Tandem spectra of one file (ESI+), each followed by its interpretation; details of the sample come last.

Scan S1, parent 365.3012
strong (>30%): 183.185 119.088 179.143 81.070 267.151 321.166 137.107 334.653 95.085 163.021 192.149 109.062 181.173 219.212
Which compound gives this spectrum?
Small ions: 137.107 C8H13N2+, 95.085 C7H11+, 81.070 C6H9+. Observed at 9.7 min.

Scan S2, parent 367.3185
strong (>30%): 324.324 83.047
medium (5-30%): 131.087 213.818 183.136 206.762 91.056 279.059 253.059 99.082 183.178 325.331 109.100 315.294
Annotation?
No annotation. Observed at 9.7 min.

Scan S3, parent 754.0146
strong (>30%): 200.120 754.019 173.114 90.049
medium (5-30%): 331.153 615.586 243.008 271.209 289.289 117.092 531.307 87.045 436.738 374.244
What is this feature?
Small ions: 117.092 C6H13O2+, 87.045 C4H7O2+. Observed at 10.3 min.

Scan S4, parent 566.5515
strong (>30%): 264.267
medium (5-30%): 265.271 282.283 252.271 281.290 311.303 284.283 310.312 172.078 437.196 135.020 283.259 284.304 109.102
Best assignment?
The ion is C36H72NO3+. Observed at 11.4 min.

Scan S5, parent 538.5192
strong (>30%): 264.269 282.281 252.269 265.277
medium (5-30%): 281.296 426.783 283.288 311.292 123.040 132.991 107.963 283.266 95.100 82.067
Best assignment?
Ion C34H68NO3+, likely [M+H]+ of C34H67NO3; structure open. Much of the strong signal is not assigned to this ion. Observed at 12.7 min.

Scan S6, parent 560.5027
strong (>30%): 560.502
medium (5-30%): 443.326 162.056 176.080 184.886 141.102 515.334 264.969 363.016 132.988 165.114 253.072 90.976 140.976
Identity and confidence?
The ion is C34H67NNaO3+. This ion alone may not settle the call. Observed at 12.7 min.

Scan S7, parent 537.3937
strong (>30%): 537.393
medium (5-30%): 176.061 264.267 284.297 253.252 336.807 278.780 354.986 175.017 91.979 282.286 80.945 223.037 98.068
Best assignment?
Tentative composition C35H53O4+. Observed at 13.0 min.

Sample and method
Sample origin: Mus musculus
MS platform: maXis
Extract: methanol-water (7:3)
Method: C18 reverse phase, ESI positive, maXis impact HD
Genotype: specific pathogen free
Material: duodenum tissue
Data set: GF vs. SPF Mouse Duodenum
